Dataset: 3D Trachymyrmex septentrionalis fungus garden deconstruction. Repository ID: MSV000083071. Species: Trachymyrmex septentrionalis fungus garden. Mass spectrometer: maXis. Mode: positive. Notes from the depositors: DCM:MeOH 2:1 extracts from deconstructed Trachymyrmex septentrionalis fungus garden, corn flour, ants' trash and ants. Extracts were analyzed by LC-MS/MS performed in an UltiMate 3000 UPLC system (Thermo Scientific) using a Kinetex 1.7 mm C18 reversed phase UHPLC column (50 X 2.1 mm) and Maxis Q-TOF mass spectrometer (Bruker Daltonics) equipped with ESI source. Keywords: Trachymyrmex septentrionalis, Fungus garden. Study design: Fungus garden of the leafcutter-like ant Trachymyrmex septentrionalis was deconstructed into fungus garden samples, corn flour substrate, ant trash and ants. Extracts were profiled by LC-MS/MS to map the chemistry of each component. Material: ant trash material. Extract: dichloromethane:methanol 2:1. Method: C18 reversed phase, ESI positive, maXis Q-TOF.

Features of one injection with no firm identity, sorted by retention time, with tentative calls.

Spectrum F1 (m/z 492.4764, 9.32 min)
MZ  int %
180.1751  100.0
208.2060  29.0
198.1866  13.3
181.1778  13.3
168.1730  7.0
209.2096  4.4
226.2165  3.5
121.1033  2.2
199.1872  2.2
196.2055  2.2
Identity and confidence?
A weak lead: Cer 32:1;O2, C32H63NO3, [M+H-H2O]+. Confidence 0.68.
Peaks: 180.1751: C12H22N+; 198.1866: C12H24NO+; 208.2060: C14H26N+

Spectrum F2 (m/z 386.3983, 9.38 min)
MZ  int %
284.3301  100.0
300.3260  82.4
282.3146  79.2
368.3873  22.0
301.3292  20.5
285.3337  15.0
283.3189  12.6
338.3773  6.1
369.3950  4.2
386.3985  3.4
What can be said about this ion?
Tentative composition C24H52NO2+. Another ion of the same compound would help confirm this.

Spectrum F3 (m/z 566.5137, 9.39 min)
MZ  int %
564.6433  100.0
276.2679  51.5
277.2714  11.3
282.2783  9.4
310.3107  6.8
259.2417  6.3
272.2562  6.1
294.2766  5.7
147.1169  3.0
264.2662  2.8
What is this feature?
Tentative composition C35H68NO4+. Some main peaks are unassigned, so the spectrum may be mixed.

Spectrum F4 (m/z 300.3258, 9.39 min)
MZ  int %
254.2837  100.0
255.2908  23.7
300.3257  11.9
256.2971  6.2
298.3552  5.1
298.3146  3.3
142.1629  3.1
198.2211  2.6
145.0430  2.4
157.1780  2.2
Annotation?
Precursor loses C2H6O to 254.2837. Ranked ion formulas (unconfirmed): C19H42NO+ (score 0.34, explains 30%). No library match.

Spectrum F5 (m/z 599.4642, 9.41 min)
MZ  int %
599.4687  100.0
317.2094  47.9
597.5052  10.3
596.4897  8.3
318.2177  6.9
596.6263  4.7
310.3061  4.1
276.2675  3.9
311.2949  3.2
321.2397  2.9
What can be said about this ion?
Tentative composition C36H64NaO5+. This scan alone may not settle the call. Confidence 0.72.
Peaks: 311.2949: C20H39O2+; 317.2094: C18H30NaO3+; 321.2397: C18H34NaO3+; 599.4687: C36H64NaO5+ (precursor)

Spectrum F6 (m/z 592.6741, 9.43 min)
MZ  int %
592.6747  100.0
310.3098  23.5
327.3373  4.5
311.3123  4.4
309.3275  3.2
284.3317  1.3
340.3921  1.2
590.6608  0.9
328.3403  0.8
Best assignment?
Tentative composition C41H86N+.

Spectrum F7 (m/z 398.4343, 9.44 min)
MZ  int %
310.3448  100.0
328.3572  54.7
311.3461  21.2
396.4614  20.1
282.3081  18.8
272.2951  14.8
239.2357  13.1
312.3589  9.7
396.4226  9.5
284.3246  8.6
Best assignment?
Tentative composition C26H56NO+.

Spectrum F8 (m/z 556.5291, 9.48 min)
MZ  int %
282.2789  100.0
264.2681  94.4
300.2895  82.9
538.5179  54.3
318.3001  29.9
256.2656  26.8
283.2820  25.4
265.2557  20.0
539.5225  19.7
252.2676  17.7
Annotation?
Probably Cer 34:0;O3, C34H69NO4, as [M+H]+. Confidence 0.80.
Peaks: 256.2656: C16H34NO+; 264.2681: C18H34N+; 282.2789: C18H36NO+; 300.2895: C18H38NO2+; 318.3001: C18H40NO3+; 538.5179: C34H68NO3+ loss of H2O

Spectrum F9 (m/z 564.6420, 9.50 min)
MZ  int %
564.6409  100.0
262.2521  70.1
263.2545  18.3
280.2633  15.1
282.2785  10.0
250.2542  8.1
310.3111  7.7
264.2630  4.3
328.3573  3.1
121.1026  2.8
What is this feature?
Ranked ion formulas (unconfirmed): C39H82N+ (score 0.24, explains 39%). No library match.

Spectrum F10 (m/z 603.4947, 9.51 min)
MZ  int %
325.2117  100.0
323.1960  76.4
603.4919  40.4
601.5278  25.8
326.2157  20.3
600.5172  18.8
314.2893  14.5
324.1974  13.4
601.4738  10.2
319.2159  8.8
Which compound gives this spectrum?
No formula scored well. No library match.

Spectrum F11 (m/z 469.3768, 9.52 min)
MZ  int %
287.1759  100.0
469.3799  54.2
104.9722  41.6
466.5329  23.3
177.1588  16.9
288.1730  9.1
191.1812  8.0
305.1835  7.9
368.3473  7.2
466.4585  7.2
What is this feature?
Likely ditridecyl hydrogen phosphite, CCCCCCCCCCCCCOP(O)OCCCCCCCCCCCCC or a close isomer (C26H55O3P, [M+Na]+). Confidence 0.72.
Peaks: 104.9722: H3NaO3P+; 191.1812: C14H23+; 287.1759: C13H29NaO3P+; 469.3799: C26H55NaO3P+ (precursor)
Ranked candidates for C26H55O3P [M+Na]+: ditridecyl hydrogen phosphite, CCCCCCCCCCCCCOP(O)OCCCCCCCCCCCCC: 0.72; not listed: 0.28

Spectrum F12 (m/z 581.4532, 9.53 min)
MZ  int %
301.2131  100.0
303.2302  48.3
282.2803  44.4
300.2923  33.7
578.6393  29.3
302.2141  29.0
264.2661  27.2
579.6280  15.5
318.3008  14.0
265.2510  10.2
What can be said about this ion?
Composition C36H62NaO4+; not identified further. This scan alone may not settle the call.

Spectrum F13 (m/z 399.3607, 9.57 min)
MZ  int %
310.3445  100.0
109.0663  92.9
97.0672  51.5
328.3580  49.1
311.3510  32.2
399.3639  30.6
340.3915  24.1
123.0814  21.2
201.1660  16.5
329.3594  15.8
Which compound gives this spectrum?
Tentative composition C28H47O+. Some main peaks are unassigned, so the spectrum may be mixed.

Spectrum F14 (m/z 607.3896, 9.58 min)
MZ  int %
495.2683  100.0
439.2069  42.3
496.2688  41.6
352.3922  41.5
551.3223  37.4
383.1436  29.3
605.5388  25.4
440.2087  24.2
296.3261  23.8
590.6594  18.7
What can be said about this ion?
Tentative composition C38H56O4P+.

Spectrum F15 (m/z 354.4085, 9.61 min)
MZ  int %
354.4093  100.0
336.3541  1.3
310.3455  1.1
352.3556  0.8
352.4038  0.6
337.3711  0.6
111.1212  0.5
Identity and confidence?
Tentative composition C24H52N+. This scan alone may not settle the call.

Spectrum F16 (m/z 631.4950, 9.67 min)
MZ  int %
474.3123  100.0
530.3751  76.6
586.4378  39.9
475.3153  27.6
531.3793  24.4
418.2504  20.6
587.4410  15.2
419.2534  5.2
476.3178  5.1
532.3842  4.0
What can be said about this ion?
Tentative composition C37H68NaO6+. This scan alone may not settle the call. Some main peaks are unassigned, so the spectrum may be mixed.

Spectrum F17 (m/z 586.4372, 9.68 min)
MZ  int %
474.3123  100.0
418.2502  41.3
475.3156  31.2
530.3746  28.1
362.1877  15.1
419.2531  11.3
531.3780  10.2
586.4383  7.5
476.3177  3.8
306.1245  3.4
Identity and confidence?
C36H61NO3P+; most likely C36H60NO3P as [M+H]+. No structure assigned. Likely class: Benzene and substituted derivatives. Confidence 0.83.
Peaks: 362.1877: C20H29NO3P+; 418.2502: C24H37NO3P+; 474.3123: C28H45NO3P+; 530.3746: C32H53NO3P+ loss of C4H8; 586.4383: C36H61NO3P+ (precursor)
Ranked candidates for C36H60NO3P [M+H]+: CCCCN(CCCC)P(=O)(Oc1ccc(C(C)(C)C)cc1C(C)(C)C)Oc1ccc(C(C)(C)C)cc1C(C)(C)C (in silico): 0.11; CC(C)(C)c1cc(C(C)(C)C)c(OP(N)(=O)Oc2c(C(C)(C)C)cc(C(C)(C)C)cc2C(C)(C)C)c(C(C)(C)C)c1 (in silico): 0.03; not listed: 0.86

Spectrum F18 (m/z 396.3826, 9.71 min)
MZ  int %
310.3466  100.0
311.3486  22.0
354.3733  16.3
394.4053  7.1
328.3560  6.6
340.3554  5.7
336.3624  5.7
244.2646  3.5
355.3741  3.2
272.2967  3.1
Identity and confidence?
Tentative composition C25H50NO2+. Confidence 0.64.
Peaks: 310.3466: C21H44N+ loss of C4H6O2; 336.3624: C23H46N+ loss of C2H4O2; 354.3733: C23H48NO+ loss of C2H2O

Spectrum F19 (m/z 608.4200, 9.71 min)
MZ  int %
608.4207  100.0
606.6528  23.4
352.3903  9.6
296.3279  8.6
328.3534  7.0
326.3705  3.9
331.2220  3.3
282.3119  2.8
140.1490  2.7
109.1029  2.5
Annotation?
Tentative composition C36H60NNaO3P+. Another ion of the same compound would help confirm this.

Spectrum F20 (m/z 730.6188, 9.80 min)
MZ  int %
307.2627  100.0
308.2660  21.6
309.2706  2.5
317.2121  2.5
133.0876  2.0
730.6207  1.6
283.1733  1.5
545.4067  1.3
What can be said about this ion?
Tentative composition C42H84NO8+. Confidence 0.60.
Peaks: 307.2627: C20H35O2+; 730.6207: C42H84NO8+ (precursor)
Ranked candidates for C42H80O8 [M+NH4]+: CCCCCC=CCC=CCCCCCCCC(=O)OCCOCCOCCOCCOCCOCCOCCCCCCCCCCCC (in silico): 0.21; not listed: 0.79

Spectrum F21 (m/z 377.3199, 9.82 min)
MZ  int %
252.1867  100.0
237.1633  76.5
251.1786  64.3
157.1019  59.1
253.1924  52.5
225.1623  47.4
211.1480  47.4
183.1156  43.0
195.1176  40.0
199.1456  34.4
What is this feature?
Tentative composition C28H41+. Confidence 0.73.
Peaks: 157.1019: C12H13+; 195.1176: C15H15+; 211.1480: C16H19+; 237.1633: C18H21+; 251.1786: C19H23+; 252.1867: C19H24+•
Ranked candidates: CC(C)C(C)C=CC(C)C1CC=C2C3=C(CCC21C)C1(C)CCC(O)CC1=CC3 as [M+H-H2O]+: 0.08; CC(C)C(C)C=CC(C)C1CCC2C3=CC=C4C=CCCC4(C)C3=CCC21C as [M+H]+: 0.07; not listed: 0.85

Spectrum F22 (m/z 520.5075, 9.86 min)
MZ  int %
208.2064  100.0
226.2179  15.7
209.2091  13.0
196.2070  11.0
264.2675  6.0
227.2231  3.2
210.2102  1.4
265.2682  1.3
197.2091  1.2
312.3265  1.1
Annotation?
Probably Cer 34:1;O2, C34H67NO3, as [M+H-H2O]+. Confidence 0.78.
Peaks: 196.2070: C13H26N+; 208.2064: C14H26N+; 226.2179: C14H28NO+

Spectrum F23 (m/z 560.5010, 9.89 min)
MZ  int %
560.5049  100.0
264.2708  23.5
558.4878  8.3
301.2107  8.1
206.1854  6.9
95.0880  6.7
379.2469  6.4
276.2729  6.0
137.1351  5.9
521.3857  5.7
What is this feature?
Composition C34H67NNaO3+; not identified further. Another ion of the same compound would help confirm this.

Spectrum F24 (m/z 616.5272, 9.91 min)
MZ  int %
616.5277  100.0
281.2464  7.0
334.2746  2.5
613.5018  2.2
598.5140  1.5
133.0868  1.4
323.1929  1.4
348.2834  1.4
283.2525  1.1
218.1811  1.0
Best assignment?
Tentative composition C37H71NNaO4+. Another ion of the same compound would help confirm this.

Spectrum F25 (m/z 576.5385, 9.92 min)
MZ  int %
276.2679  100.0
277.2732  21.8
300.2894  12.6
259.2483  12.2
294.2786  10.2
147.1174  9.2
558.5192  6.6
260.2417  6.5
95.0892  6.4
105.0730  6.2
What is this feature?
Tentative composition C37H70NO3+. This scan alone may not settle the call. Confidence 0.78.
Peaks: 147.1174: C11H15+; 276.2679: C19H34N+; 294.2786: C19H36NO+; 300.2894: C18H38NO2+

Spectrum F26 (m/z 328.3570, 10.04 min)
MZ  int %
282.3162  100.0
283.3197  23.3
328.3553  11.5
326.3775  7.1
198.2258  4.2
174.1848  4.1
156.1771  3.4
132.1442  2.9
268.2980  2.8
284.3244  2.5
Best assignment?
C21H46NO+; most likely C21H45NO as [M+H]+. No structure assigned. This scan alone may not settle the call. Confidence 0.84.
Peaks: 174.1848: C10H24NO+; 282.3162: C19H40N+ loss of C2H6O; 328.3553: C21H46NO+ (precursor)

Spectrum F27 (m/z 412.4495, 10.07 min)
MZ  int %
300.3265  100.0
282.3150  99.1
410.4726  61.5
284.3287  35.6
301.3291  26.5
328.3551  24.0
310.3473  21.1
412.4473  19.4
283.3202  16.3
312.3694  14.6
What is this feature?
Tentative composition C27H58NO+. This scan alone may not settle the call. Confidence 0.74.
Peaks: 282.3150: C19H40N+; 300.3265: C19H42NO+; 310.3473: C21H44N+

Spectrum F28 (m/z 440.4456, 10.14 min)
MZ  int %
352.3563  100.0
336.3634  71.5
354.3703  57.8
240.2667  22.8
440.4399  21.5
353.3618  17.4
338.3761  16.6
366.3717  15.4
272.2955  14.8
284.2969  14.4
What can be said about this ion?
Tentative composition C28H58NO2+. Confidence 0.80.
Peaks: 272.2955: C17H38NO+; 284.2969: C18H38NO+; 336.3634: C23H46N+; 352.3563: C23H46NO+ loss of C5H12O

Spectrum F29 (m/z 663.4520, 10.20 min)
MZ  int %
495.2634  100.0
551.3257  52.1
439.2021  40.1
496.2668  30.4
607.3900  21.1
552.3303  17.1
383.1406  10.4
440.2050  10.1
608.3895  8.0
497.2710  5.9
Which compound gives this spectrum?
Composition C42H64O4P+; not identified further. This scan alone may not settle the call.

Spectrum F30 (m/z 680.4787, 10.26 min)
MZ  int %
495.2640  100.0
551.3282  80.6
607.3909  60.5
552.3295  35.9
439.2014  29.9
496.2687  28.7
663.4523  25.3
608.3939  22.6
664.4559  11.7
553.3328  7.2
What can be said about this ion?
Tentative composition C42H67NO4P+. Likely class: Organic phosphoric acids and derivatives. Confidence 0.86.
Peaks: 551.3282: C34H48O4P+; 607.3909: C38H56O4P+ loss of C4H11N; 663.4523: C42H64O4P+ loss of NH3
